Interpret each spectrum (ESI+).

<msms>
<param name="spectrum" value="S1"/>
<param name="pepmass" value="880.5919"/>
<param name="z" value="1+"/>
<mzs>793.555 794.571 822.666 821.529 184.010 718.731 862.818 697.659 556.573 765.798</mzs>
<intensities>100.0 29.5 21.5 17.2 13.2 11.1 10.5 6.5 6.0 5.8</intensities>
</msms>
Ion formula probably C45H87NO13P+. It comes off at 50.3 min.

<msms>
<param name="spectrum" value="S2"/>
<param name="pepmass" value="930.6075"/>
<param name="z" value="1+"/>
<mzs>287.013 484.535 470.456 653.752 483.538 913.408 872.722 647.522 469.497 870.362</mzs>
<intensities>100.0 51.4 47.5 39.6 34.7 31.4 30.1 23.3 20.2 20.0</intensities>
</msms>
Ion formula probably C49H89NO13P+. This scan alone may not settle the call. Some main peaks are unassigned, so the spectrum may be mixed. It comes off at 50.4 min.

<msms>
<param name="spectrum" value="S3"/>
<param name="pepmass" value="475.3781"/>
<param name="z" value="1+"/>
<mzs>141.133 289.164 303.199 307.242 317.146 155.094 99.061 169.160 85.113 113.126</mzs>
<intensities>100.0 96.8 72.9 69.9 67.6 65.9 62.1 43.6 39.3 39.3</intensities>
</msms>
The ion is C30H51O4+. This scan alone may not settle the call. Some main peaks are unassigned, so the spectrum may be mixed. It comes off at 50.8 min.

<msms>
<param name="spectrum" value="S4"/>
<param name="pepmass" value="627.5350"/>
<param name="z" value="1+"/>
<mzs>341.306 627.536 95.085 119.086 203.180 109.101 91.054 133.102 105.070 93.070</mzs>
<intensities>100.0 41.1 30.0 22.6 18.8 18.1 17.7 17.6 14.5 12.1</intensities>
<ion>"C21H41O3+" "C41H71O4+ precursor" "C7H11+" "C9H11+" "C15H23+" "C8H13+" "C7H7+" "C10H13+" "C8H9+" "C7H9+"</ion>
</msms>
Ion formula probably C41H71O4+. It comes off at 50.9 min.

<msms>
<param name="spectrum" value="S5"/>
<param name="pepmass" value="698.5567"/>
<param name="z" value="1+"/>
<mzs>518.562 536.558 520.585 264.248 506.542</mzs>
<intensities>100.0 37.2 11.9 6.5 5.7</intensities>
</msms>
Reads as inorganic or metal-containing ion. This scan alone may not settle the call. Confidence 0.78. It comes off at 51.0 min.

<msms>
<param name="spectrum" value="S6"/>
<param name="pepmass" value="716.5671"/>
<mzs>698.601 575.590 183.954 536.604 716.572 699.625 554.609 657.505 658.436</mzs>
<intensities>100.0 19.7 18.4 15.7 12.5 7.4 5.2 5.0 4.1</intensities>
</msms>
Ion formula probably C40H78NO9+. This scan alone may not settle the call. Some main peaks are unassigned, so the spectrum may be mixed. It comes off at 51.0 min.

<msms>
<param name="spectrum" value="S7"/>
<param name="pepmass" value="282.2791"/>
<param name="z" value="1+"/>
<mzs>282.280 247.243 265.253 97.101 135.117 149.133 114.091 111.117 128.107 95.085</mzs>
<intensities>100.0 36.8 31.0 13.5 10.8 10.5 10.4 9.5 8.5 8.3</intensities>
<ion>"C18H36NO+ precursor" "C18H31+ loss of H2O + NH3" "C18H33O+ loss of NH3" "C7H13+" "C10H15+" "C11H17+" "C6H12NO+" "C8H15+" "C7H14NO+" "C7H11+"</ion>
</msms>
Tentatively the lipid FA 18:1 amide (C18H35NO, [M+H]+). Confidence 0.61. It comes off at 51.1 min.

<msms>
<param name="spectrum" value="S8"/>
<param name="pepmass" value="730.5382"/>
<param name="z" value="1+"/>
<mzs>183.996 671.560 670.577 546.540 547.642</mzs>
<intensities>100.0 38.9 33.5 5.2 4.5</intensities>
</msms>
Ion C40H77NO8P+, likely [M+H]+ of C40H76NO8P; structure open. This scan alone may not settle the call. Confidence 0.80. It comes off at 51.2 min.

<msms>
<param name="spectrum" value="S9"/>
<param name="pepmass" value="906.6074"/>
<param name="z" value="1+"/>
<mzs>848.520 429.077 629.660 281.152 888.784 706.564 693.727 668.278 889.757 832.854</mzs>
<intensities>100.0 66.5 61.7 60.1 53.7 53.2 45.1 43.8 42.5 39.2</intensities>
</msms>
Ion formula probably C47H89NO13P+. This scan alone may not settle the call. It comes off at 51.3 min.

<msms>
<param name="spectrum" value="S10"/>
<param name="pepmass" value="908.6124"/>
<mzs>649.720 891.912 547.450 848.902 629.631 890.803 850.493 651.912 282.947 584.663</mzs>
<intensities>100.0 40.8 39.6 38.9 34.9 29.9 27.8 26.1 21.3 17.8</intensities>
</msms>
Ion formula probably C47H89NO13P+. What was isolated is the M+2 isotope of that ion. It comes off at 51.4 min.

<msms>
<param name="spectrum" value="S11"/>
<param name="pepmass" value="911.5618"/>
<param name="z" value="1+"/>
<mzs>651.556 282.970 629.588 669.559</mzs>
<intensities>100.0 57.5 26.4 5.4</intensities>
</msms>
Likely the lipid PI 38:3 (C47H85O13P, [M+Na]+). This scan alone may not settle the call. Confidence 0.88. It comes off at 51.5 min.

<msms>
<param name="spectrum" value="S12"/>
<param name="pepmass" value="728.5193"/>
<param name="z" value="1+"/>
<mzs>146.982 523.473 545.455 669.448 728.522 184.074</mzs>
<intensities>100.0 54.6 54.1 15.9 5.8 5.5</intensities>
<ion>"C2H5NaO4P+" "C33H63O4+" "" "C35H67NaO8P+ loss of C3H9N" "C38H76NNaO8P+ precursor" ""</ion>
</msms>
Ion C38H76NNaO8P+, likely [M+Na]+ of C38H76NO8P; structure open. Confidence 0.90. It comes off at 51.7 min.

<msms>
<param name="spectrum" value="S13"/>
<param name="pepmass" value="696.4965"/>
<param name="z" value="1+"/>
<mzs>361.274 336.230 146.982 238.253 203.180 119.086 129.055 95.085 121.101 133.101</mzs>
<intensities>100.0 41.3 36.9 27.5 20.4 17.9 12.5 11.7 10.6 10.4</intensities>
<ion>"C23H37O3+" "C16H35NO4P+" "" "C16H32N+" "C15H23+" "C9H11+" "C6H9O3+" "C7H11+" "C9H13+" "C10H13+"</ion>
</msms>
Ion C39H71NO7P+, likely [M+H]+ of C39H70NO7P; structure open. Confidence 0.99. It comes off at 51.8 min.

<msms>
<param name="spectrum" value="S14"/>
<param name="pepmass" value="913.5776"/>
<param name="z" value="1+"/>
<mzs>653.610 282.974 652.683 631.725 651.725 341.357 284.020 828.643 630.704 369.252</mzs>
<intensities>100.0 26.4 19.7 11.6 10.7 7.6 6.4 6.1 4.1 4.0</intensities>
<ion>"C41H81O5+" "" "" "" "" "" "" "" "" "C19H39NaO3P+"</ion>
</msms>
Ion C47H87NaO13P+, likely [M+Na]+ of C47H87O13P; structure open. This scan alone may not settle the call. Confidence 0.76. It comes off at 51.8 min.

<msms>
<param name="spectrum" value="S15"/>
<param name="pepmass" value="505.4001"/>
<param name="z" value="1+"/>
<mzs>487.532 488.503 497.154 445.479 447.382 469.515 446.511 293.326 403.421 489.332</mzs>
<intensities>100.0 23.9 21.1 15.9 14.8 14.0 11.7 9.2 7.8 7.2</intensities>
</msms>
Ion formula probably C30H53N2O4+. This scan alone may not settle the call. It comes off at 52.0 min.

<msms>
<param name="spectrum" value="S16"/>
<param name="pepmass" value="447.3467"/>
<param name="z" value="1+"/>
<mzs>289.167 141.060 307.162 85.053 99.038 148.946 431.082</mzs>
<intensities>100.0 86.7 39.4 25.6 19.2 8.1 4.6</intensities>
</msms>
Ion formula probably C28H47O4+. This ion alone may not settle the call. Some main peaks are unassigned, so the spectrum may be mixed. It comes off at 52.2 min.

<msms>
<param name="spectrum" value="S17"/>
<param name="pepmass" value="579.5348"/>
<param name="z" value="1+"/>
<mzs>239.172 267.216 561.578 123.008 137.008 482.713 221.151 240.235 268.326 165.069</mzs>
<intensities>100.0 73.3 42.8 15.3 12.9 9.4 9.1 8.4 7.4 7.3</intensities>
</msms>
The ion is C37H71O4+. This scan alone may not settle the call. It comes off at 52.2 min.

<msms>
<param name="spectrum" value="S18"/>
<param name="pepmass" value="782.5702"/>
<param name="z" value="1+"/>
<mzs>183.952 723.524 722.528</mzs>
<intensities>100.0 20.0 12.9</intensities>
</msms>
Ion formula probably C44H81NO8P+. Some main peaks are unassigned, so the spectrum may be mixed. It comes off at 52.3 min.

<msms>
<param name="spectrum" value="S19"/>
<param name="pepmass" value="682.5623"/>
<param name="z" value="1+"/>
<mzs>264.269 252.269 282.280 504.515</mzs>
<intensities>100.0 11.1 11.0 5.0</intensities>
<ion>"C18H34N+" "C17H34N+" "C18H36NO+" "C34H66NO+"</ion>
</msms>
Likely the lipid HexCer 34:1;O2 (C40H77NO8, [M+H-H2O]+). Confidence 0.81. It comes off at 52.3 min.

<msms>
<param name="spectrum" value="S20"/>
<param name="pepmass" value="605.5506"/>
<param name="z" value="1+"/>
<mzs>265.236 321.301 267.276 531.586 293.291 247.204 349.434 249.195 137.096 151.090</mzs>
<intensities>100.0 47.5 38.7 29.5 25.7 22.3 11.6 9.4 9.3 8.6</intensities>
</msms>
The ion is C39H73O4+. This scan alone may not settle the call. It comes off at 52.4 min.

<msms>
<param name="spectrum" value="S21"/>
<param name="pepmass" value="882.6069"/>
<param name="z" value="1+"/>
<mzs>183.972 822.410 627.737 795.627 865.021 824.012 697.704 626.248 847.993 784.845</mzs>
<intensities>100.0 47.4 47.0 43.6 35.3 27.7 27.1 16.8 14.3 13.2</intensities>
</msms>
Ion formula probably C45H89NO13P+. This ion alone may not settle the call. Some main peaks are unassigned, so the spectrum may be mixed. It comes off at 52.4 min.

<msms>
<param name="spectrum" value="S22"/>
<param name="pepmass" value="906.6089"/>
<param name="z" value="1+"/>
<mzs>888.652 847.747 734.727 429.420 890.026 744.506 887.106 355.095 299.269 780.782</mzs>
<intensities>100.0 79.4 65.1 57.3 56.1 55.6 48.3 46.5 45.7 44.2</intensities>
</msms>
Ion formula probably C47H89NO13P+. This scan alone may not settle the call. Some main peaks are unassigned, so the spectrum may be mixed. It comes off at 52.5 min.

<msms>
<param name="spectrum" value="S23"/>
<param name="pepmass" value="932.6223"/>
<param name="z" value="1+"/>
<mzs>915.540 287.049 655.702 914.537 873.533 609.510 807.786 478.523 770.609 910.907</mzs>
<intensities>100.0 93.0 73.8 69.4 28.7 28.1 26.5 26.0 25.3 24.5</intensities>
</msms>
Ion formula probably C49H91NO13P+. It comes off at 52.5 min.

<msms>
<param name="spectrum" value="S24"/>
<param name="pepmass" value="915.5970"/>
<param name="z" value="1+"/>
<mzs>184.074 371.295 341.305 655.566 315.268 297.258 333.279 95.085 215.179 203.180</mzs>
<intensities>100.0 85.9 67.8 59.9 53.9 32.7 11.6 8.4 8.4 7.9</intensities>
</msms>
Fragments with one fitting formula: 95.085 C7H11+. No confident formula. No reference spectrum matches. It comes off at 52.6 min.

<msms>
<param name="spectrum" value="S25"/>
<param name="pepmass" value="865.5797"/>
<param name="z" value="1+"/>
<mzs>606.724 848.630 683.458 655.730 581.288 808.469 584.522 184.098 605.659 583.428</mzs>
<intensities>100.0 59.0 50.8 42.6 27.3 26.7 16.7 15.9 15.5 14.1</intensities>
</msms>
Ion formula probably C45H86O13P+. This ion alone may not settle the call. Some main peaks are unassigned, so the spectrum may be mixed. It comes off at 52.6 min.

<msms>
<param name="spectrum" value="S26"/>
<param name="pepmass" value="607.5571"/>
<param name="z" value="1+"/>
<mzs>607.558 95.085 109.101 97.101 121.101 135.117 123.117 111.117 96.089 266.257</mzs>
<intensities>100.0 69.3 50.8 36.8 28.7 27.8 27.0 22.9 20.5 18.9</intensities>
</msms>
Ion formula probably C39H73O4+. What was isolated is the M+2 isotope of that ion. Confidence 0.72. It comes off at 52.6 min.

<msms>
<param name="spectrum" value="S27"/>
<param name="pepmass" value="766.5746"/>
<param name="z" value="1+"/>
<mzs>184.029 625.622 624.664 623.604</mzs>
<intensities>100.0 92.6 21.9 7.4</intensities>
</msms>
Ion formula probably C44H81NO7P+. This scan alone may not settle the call. It comes off at 52.9 min.

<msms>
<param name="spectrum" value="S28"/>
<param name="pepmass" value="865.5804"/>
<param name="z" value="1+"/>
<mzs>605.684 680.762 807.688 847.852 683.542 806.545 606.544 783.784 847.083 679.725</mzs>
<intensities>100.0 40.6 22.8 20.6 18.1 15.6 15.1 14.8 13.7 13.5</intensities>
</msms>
Ion formula probably C45H86O13P+. This ion alone may not settle the call. Some main peaks are unassigned, so the spectrum may be mixed. It comes off at 53.0 min.

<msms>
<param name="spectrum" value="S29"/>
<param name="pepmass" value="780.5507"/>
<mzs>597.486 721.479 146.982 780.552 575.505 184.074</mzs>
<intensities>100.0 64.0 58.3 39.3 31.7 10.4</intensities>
<ion>"" "C39H71NaO8P+ loss of C3H9N" "C2H5NaO4P+" "C42H80NNaO8P+ precursor" "C37H67O4+" ""</ion>
</msms>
Ion C42H80NNaO8P+, likely [M+Na]+ of C42H80NO8P; structure open. Confidence 0.83. It comes off at 53.0 min.

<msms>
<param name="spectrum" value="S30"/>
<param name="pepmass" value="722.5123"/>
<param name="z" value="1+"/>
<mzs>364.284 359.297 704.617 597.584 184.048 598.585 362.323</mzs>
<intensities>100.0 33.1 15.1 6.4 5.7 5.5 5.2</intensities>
<ion>"C22H38NO3+" "" "" "" "" "" ""</ion>
</msms>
The ion is C41H73NO7P+. This scan alone may not settle the call. Confidence 0.98. It comes off at 53.1 min.

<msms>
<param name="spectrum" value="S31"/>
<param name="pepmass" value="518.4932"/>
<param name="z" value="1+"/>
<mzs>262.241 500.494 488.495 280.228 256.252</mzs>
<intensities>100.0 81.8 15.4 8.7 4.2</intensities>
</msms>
The ion is C34H64NO2+. This scan alone may not settle the call. Some main peaks are unassigned, so the spectrum may be mixed. It comes off at 53.1 min.

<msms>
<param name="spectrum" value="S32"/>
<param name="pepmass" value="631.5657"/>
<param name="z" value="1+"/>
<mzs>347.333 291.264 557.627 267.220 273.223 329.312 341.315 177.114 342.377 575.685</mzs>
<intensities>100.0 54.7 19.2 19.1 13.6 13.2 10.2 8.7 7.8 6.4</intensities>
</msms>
Ion formula probably C41H75O4+. It comes off at 53.3 min.

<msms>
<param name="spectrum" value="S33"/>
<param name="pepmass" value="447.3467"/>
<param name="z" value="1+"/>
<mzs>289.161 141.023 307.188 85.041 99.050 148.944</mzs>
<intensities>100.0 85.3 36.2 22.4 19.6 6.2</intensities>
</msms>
Ion formula probably C28H47O4+. Some main peaks are unassigned, so the spectrum may be mixed. It comes off at 53.3 min.

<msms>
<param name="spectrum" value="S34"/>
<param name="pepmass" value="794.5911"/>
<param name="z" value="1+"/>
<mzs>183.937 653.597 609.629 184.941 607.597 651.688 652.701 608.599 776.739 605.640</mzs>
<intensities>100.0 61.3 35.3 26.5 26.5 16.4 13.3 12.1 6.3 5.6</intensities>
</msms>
Ion formula probably C42H85NO10P+. This scan alone may not settle the call. Some main peaks are unassigned, so the spectrum may be mixed. It comes off at 53.3 min.

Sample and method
Species: Homo sapiens
Acquired on: LTQ Orbitrap Velos
This injection: material: Calu-3 2B4 cells; method: lipidomics, positive mode; treatment: icMERS-CoV infection; time: 3 hours
Project: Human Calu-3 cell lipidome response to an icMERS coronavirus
